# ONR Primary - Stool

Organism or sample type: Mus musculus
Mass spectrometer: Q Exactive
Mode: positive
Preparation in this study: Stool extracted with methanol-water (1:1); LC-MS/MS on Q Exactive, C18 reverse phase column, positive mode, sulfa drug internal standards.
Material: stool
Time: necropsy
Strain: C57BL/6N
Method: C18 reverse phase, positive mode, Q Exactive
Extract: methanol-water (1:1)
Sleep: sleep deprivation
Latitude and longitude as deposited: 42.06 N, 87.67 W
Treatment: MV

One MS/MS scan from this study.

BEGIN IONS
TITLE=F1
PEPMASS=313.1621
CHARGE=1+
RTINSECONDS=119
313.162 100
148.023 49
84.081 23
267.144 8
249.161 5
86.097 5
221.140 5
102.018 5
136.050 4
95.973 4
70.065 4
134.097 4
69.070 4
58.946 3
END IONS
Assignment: By mass alone: 134.097 C9H12N+, 86.097 C5H12N+, 84.081 C5H10N+, 70.065 C4H8N+, 69.070 C5H9+. Commonly read as 84.081 (lysine or pipecolate immonium), though other structures fit.
